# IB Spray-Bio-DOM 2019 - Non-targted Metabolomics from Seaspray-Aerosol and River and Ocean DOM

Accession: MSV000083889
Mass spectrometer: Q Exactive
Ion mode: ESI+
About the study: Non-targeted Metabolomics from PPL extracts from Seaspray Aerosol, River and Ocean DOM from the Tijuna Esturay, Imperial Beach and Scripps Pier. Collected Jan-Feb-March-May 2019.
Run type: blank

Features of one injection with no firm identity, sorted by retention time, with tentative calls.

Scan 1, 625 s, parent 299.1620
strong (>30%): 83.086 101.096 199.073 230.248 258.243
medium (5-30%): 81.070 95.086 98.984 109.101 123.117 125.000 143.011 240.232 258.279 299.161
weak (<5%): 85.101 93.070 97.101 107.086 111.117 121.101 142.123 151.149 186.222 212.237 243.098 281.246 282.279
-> Ion formula C12H28O6P+; adduct and structure open. Likely class: Organic phosphoric acids and derivatives. Confidence 0.99.
Fragment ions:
  m/z 299.161 precursor
  m/z 199.073 C6H16O5P+
  m/z 143.011 C2H8O5P+
  m/z 125.000 C2H6O4P+
  m/z 123.117 C9H15+
  m/z 109.101 C8H13+
  m/z 101.096 C6H13O+
  m/z 98.984 H4O4P+
  m/z 97.101 C7H13+
  m/z 95.086 C7H11+
  m/z 83.086 C6H11+
  m/z 81.070 C6H9+

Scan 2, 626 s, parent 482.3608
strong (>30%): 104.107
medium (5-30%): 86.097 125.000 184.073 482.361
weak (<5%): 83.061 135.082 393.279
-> Likely the lipid LPC O-16:0 (C24H52NO6P, [M+H]+). Confidence 0.84.
Fragment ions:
  m/z 482.361 precursor
  m/z 184.073 C5H15NO4P+
  m/z 125.000 C2H6O4P+
  m/z 104.107 C5H14NO+
  m/z 86.097 C5H12N+

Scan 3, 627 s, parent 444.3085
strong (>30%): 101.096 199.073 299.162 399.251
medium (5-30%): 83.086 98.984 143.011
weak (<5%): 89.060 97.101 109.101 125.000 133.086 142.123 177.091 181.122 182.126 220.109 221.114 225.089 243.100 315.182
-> C20H47NO7P+; most likely C20H43O7P as [M+NH4]+. No structure assigned. Confidence 0.84.
Candidates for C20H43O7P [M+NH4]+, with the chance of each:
  CCCCCCOCCOP(=O)(OCCOCCCC)OCCOCCCC (in silico) (10%)
  other (90%)
Fragment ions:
  m/z 399.251 C18H40O7P+ loss of C2H7N
  m/z 299.162 C12H28O6P+
  m/z 199.073 C6H16O5P+
  m/z 143.011 C2H8O5P+
  m/z 101.096 C6H13O+
  m/z 98.984 H4O4P+
  m/z 83.086 C6H11+
